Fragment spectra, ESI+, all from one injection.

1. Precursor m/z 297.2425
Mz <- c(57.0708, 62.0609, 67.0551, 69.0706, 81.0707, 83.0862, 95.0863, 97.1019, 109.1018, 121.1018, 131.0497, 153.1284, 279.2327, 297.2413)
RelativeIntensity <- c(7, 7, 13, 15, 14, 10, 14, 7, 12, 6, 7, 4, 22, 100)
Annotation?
Losses from the precursor: H2O to 279.2327. Small ions: 153.1284 C10H17O+, 121.1018 C9H13+, 109.1018 C8H13+, 97.1019 C7H13+, 95.0863 C7H11+, 83.0862 C6H11+, 81.0707 C6H9+, 69.0706 C5H9+. No confident formula. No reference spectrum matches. It comes off at 23.6 min.

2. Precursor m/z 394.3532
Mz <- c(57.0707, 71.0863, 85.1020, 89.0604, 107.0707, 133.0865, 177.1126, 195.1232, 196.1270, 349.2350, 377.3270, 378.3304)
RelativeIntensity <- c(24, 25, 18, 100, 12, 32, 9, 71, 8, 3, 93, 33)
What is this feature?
Ion C21H48NO5+, likely [M+NH4]+ of C21H44O5; structure open. It comes off at 23.2 min.
Peak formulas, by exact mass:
  57.0707 = C4H9+
  71.0863 = C5H11+
  85.1020 = C6H13+
  107.0707 = C4H11O3+
  195.1232 = C8H19O5+ (C13H29N lost)
  377.3270 = C21H45O5+ (NH3 lost)
Possible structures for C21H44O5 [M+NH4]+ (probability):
  2-[2-[2-(2-tridecoxyethoxy)ethoxy]ethoxy]ethanol, CCCCCCCCCCCCCOCCOCCOCCOCCO (25%)
  2-[2-[2-[2-(11-methyldodecoxy)ethoxy]ethoxy]ethoxy]ethanol, CC(C)CCCCCCCCCCOCCOCCOCCOCCO (3%)
  not listed (72%)

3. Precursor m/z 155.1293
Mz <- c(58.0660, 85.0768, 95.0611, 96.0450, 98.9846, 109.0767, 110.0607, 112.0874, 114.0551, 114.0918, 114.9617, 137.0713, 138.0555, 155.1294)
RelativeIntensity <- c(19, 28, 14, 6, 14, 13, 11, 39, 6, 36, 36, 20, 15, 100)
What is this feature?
Ion C7H15N4+, likely [M+H]+ of C7H14N4; structure open. It comes off at 23.2 min.

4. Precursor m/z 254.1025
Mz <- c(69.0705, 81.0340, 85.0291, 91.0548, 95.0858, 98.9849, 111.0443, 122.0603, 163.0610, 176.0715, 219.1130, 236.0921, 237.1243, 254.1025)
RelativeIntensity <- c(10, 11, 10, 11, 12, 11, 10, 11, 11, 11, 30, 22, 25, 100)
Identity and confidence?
Ion C12H16NO5+, likely [M+H]+ of C12H15NO5; structure open. This scan alone may not settle the call. It comes off at 23.8 min.
Peak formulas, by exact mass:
  69.0705 = C5H9+ (C7H7NO5 lost)
  81.0340 = C5H5O+ (C7H11NO4 lost)
  85.0291 = C4H5O2+ (C8H11NO3 lost)
  91.0548 = C7H7+ (C5H9NO5 lost)
  95.0858 = C7H11+ (C5H5NO5 lost)
  111.0443 = C6H7O2+ (C6H9NO3 lost)
  122.0603 = C7H8NO+ (C5H8O4 lost)
  163.0610 = C6H11O5+ (C6H5N lost)
  176.0715 = C10H10NO2+ (C2H6O3 lost)
  236.0921 = C12H14NO4+ (H2O lost)
  254.1025 = precursor

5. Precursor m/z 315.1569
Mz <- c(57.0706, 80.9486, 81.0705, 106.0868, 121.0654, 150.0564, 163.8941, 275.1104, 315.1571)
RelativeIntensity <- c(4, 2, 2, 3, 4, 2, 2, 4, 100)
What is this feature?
Best ion formula, uncertain: C17H24NaO4+. This scan alone may not settle the call. It comes off at 23.9 min.

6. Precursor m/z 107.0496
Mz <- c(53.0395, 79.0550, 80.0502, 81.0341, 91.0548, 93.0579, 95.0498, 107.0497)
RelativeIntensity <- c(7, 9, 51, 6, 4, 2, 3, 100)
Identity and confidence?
Ion formula C7H7O+; adduct and structure open. It comes off at 23.8 min.

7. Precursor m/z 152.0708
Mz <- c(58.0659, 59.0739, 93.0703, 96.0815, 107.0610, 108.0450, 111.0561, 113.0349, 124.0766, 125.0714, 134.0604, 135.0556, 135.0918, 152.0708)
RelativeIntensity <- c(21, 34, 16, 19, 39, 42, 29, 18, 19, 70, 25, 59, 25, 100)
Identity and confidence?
Ion formula C8H10NO2+; adduct and structure open. It comes off at 23.1 min.

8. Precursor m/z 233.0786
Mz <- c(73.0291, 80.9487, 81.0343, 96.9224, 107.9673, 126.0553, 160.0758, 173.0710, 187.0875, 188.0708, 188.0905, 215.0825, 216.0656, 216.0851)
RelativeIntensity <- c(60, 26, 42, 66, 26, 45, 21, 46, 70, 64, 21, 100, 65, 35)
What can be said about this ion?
Ion formula C11H14NaO4+; adduct and structure open. Another ion of the same compound would help confirm this. Some main peaks are unassigned, so the spectrum may be mixed. It comes off at 23.6 min.

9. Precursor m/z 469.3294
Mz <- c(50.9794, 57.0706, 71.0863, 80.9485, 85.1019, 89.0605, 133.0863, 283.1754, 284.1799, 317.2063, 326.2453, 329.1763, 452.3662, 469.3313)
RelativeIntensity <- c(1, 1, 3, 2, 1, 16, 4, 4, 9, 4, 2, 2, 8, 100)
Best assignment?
Best ion formula, uncertain: C28H46NaO4+. The call may need more than this one scan. It comes off at 23.1 min.

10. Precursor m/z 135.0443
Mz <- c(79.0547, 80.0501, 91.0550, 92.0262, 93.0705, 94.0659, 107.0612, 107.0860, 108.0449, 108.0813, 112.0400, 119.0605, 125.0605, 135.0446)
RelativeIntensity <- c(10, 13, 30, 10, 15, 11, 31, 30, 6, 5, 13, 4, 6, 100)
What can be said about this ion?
Ion formula C8H7O2+; adduct and structure open. It comes off at 23.7 min.

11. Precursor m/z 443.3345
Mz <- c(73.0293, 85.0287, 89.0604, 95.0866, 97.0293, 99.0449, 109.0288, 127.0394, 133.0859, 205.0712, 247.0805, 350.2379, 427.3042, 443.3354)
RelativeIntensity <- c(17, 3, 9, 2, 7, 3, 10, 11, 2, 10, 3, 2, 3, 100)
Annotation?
Best ion formula, uncertain: C23H48NaO6+. Another ion of the same compound would help confirm this. It comes off at 23.3 min.
Peak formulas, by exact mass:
  73.0293 = C3H5O2+
  85.0287 = C4H5O2+
  95.0866 = C7H11+
  97.0293 = C5H5O2+
  99.0449 = C5H7O2+
  109.0288 = C6H5O2+
  127.0394 = C6H7O3+
  427.3042 = C22H44NaO6+ (CH4 lost)
  443.3354 = precursor

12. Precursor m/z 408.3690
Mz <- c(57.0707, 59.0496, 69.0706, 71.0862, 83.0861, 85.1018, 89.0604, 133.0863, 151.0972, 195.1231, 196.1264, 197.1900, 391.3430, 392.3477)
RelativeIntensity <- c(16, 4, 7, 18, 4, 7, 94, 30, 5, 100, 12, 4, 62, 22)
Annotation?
Tentatively 2-[2-[2-(2-tetradecoxyethoxy)ethoxy]ethoxy]ethanol, CCCCCCCCCCCCCCOCCOCCOCCOCCO or a related isomer (C22H46O5, [M+NH4]+). It comes off at 23.8 min.
Peak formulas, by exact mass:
  57.0707 = C4H9+
  69.0706 = C5H9+
  71.0862 = C5H11+
  83.0861 = C6H11+
  85.1018 = C6H13+
  151.0972 = C6H15O4+
  195.1231 = C8H19O5+
  391.3430 = C22H47O5+ (NH3 lost)
Possible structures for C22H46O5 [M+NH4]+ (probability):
  2-[2-[2-(2-tetradecoxyethoxy)ethoxy]ethoxy]ethanol, CCCCCCCCCCCCCCOCCOCCOCCOCCO (66%)
  not listed (34%)

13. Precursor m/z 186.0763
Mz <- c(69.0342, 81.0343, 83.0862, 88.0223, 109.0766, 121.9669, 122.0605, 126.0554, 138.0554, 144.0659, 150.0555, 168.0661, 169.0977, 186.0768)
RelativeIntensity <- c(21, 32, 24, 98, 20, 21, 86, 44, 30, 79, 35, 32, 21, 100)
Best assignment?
Ion formula C8H12NO4+; adduct and structure open. It comes off at 23.9 min.
Peak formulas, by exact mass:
  69.0342 = C4H5O+ (C4H7NO3 lost)
  81.0343 = C5H5O+ (C3H7NO3 lost)
  83.0862 = C6H11+ (C2HNO4 lost)
  122.0605 = C7H8NO+ (CH2O2 + H2O lost)
  126.0554 = C6H8NO2+ (C2H4O2 lost)
  138.0554 = C7H8NO2+ (CH4O2 lost)
  144.0659 = C6H10NO3+ (C2H2O lost)
  150.0555 = C8H8NO2+ (2 H2O lost)
  168.0661 = C8H10NO3+ (H2O lost)
  186.0768 = precursor
Possible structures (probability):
  N-Acetyl-D-Mannosamine, CC(=O)NC(C=O)C(O)C(O)C(O)CO as [M+H-2H2O]+ (21%)
  2-Acetamidoglucal, CC(=O)NC1=COC(CO)C(O)C1O as [M+H-H2O]+ (6%)
  CC(=O)NC1C2OCC(O2)C(O)C1O as [M+H-H2O]+ (4%)
  not listed (69%)

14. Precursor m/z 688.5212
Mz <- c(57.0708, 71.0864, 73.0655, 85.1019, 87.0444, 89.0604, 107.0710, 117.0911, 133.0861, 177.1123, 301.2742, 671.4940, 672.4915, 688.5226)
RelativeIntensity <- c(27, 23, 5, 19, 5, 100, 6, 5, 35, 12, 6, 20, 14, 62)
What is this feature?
Tentatively CCCCCCCCCCCCOCCOCCOCCOCCOCCOCCOCCOCCOCCOCCOCCO or a related isomer (C34H70O12, [M+NH4]+). It comes off at 23.0 min.
Peak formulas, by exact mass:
  57.0708 = C4H9+
  71.0864 = C5H11+
  73.0655 = C4H9O+
  85.1019 = C6H13+
  87.0444 = C4H7O2+
  89.0604 = C4H9O2+
  107.0710 = C4H11O3+
  117.0911 = C6H13O2+
  133.0861 = C6H13O3+
  177.1123 = C8H17O4+
  301.2742 = C18H37O3+
  672.4915 = C33H70NO12+ (CH4 lost)
  688.5226 = precursor
Possible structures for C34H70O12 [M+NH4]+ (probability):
  CCCCCCCCCCCCOCCOCCOCCOCCOCCOCCOCCOCCOCCOCCOCCO (55%)
  not listed (45%)

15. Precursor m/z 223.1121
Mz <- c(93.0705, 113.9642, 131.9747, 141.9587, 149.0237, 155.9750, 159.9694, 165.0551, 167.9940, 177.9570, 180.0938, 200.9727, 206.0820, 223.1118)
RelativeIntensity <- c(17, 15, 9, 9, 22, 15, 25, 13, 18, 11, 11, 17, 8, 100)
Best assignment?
Best ion formula, uncertain: C16H15O+. The call may need more than this one scan. Some main peaks are unassigned, so the spectrum may be mixed. It comes off at 23.7 min.

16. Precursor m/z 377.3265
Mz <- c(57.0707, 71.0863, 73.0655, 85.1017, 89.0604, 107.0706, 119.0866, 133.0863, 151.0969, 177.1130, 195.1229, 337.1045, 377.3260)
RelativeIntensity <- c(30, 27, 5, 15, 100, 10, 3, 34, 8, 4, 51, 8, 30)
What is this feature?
Tentatively 2-[2-[2-(2-tridecoxyethoxy)ethoxy]ethoxy]ethanol, CCCCCCCCCCCCCOCCOCCOCCOCCO or a related isomer (C21H44O5, [M+H]+). It comes off at 23.3 min.
Peak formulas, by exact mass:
  57.0707 = C4H9+
  71.0863 = C5H11+
  73.0655 = C4H9O+
  85.1017 = C6H13+
  107.0706 = C4H11O3+
  151.0969 = C6H15O4+
  195.1229 = C8H19O5+ (C13H26 lost)
  377.3260 = precursor
Possible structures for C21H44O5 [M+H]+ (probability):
  2-[2-[2-(2-tridecoxyethoxy)ethoxy]ethoxy]ethanol, CCCCCCCCCCCCCOCCOCCOCCOCCO (45%)
  not listed (55%)

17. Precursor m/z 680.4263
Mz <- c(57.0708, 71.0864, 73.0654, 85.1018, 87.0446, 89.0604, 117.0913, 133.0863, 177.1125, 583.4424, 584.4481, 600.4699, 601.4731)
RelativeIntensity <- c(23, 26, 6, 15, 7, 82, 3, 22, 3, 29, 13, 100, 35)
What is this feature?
Best ion formula, uncertain: C30H66NO13S+. It comes off at 23.0 min.
Peak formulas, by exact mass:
  57.0708 = C4H9+
  71.0864 = C5H11+
  73.0654 = C4H9O+
  85.1018 = C6H13+
  87.0446 = C4H7O2+
  89.0604 = C4H9O2+
  133.0863 = C6H13O3+
  583.4424 = C30H63O10+ (H3NO3S lost)

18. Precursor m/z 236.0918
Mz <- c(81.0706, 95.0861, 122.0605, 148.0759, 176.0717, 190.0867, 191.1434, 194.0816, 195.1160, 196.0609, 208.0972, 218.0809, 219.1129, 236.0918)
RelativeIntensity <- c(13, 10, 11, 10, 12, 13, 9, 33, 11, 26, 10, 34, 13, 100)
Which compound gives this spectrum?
Best ion formula, uncertain: C12H14NO4+. It comes off at 23.4 min.
Peak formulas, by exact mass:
  81.0706 = C6H9+ (C6H5NO4 lost)
  95.0861 = C7H11+ (C5H3NO4 lost)
  122.0605 = C7H8NO+ (C5H6O3 lost)
  148.0759 = C9H10NO+ (C3H4O3 lost)
  176.0717 = C10H10NO2+ (C2H4O2 lost)
  190.0867 = C11H12NO2+ (CH2O2 lost)
  194.0816 = C10H12NO3+ (C2H2O lost)
  196.0609 = C9H10NO4+ (C3H4 lost)
  208.0972 = C11H14NO3+ (CO lost)
  236.0918 = precursor

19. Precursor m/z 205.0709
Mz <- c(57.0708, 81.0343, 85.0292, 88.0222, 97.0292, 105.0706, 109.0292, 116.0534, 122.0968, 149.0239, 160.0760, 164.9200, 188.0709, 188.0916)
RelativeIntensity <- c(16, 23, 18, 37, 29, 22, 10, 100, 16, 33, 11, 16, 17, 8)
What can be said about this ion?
Ion formula C8H13O6+; adduct and structure open. Some main peaks are unassigned, so the spectrum may be mixed. It comes off at 23.2 min.

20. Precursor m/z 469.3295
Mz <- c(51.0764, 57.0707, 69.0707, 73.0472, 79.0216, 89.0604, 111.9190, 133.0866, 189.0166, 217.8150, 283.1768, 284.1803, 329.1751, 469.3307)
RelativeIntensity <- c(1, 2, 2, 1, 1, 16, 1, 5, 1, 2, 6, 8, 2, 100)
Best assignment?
Best ion formula, uncertain: C28H46NaO4+. The call may need more than this one scan. It comes off at 23.8 min.
Peak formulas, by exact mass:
  57.0707 = C4H9+
  69.0707 = C5H9+
  189.0166 = C8H6NaO4+
  469.3307 = precursor

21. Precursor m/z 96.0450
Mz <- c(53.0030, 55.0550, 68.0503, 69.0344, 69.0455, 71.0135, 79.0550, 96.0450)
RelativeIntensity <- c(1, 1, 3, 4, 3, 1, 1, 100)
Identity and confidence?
Losses from the precursor: HCN to 69.0344, CO to 68.0503. No confident formula. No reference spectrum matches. It comes off at 23.2 min.

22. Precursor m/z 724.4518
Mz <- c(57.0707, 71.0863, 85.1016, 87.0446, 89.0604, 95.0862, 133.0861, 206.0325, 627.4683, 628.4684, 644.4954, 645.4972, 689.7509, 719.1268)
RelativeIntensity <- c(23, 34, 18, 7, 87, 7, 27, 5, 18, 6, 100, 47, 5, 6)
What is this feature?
Small ions: 133.0861 C6H13O3+, 95.0862 C7H11+, 89.0604 C4H9O2+, 87.0446 C4H7O2+, 85.1016 C6H13+. No confident formula. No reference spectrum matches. It comes off at 23.0 min.

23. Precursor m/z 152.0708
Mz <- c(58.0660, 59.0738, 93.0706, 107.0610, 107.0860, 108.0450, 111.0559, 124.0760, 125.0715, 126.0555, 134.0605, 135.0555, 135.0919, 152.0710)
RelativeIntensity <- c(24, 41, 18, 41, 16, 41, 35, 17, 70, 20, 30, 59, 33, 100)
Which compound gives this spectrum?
Ion formula C8H10NO2+; adduct and structure open. It comes off at 23.9 min.

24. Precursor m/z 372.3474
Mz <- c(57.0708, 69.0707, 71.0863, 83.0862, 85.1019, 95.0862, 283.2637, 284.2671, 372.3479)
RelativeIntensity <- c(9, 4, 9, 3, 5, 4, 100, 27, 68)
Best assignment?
[M]+ of C22H46NO3; probably 2-hexadecanoyloxyethyl-(2-hydroxyethyl)-dimethylazanium, CCCCCCCCCCCCCCCC(=O)OCC[N+](C)(C)CCO or a near isomer. It comes off at 23.4 min.
Peak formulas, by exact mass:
  57.0708 = C4H9+
  71.0863 = C5H11+
  85.1019 = C6H13+
  95.0862 = C7H11+
  283.2637 = C18H35O2+ (C4H11NO lost)
  372.3479 = precursor
Possible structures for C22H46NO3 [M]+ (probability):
  2-hexadecanoyloxyethyl-(2-hydroxyethyl)-dimethylazanium, CCCCCCCCCCCCCCCC(=O)OCC[N+](C)(C)CCO (78%)
  not listed (22%)

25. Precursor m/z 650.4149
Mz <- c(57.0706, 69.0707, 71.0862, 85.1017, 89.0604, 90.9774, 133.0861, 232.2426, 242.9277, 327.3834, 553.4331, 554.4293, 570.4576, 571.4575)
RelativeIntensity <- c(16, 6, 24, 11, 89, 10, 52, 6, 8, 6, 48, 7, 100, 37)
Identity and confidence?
Small ions: 133.0861 C6H13O3+, 89.0604 C4H9O2+, 85.1017 C6H13+, 71.0862 C5H11+, 57.0706 C4H9+. No confident formula. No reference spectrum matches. It comes off at 23.5 min.

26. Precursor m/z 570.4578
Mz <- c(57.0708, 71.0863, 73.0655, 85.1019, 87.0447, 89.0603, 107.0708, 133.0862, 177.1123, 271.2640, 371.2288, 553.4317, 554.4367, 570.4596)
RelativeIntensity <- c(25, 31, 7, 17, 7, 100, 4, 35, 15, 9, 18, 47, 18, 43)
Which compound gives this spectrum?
Ion C29H64NO9+, likely [M+NH4]+ of C29H60O9; structure open. Class: Organooxygen compounds. It comes off at 23.5 min.
Peak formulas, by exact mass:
  57.0708 = C4H9+
  71.0863 = C5H11+
  73.0655 = C4H9O+
  85.1019 = C6H13+
  87.0447 = C4H7O2+
  89.0603 = C4H9O2+
  107.0708 = C4H11O3+
  133.0862 = C6H13O3+
  177.1123 = C8H17O4+
  271.2640 = C17H35O2+
  371.2288 = C16H35O9+ (C13H29N lost)
  570.4596 = precursor
Possible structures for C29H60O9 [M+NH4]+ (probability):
  CCCCCCCCCCCCCOCCOCCOCCOCCOCCOCCOCCOCCO (22%)
  CCCCCCCCCCCC(C)OCCOCCOCCOCCOCCOCCOCCOCCO (15%)
  not listed (63%)

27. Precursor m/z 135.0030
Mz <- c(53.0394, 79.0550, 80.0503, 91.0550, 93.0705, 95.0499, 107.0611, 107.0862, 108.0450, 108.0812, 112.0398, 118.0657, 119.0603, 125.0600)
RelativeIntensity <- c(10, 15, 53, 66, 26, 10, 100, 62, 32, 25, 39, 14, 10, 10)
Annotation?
No confident formula. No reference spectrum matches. It comes off at 23.5 min.

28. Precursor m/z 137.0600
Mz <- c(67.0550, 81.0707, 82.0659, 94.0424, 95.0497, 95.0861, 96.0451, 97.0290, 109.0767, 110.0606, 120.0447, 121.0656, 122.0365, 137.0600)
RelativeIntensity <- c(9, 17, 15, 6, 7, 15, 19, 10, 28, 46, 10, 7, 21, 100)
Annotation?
Best ion formula, uncertain: C8H9O2+. It comes off at 23.2 min.

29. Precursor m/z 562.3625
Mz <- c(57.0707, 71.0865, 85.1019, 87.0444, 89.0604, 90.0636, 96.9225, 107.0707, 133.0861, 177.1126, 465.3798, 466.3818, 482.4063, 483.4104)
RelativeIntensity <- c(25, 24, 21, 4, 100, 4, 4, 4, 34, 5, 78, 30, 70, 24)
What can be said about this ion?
Tentatively CCCCCCCCCCCCCOCCOCCOCCOCCOCCOCCOS(=O)(=O)O or a related isomer (C25H52O10S, [M+NH4]+). It comes off at 23.4 min.
Peak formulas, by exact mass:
  57.0707 = C4H9+
  71.0865 = C5H11+
  85.1019 = C6H13+
  87.0444 = C4H7O2+
  89.0604 = C4H9O2+
  107.0707 = C4H11O3+
  133.0861 = C6H13O3+
  177.1126 = C8H17O4+
  465.3798 = C25H53O7+ (H3NO3S lost)
Possible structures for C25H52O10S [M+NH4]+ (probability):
  CCCCCCCCCCCCCOCCOCCOCCOCCOCCOCCOS(=O)(=O)O (65%)
  not listed (35%)

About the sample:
Species: Cyrtopodium glutiniferum
Acquired on: Q Exactive Plus
Preparation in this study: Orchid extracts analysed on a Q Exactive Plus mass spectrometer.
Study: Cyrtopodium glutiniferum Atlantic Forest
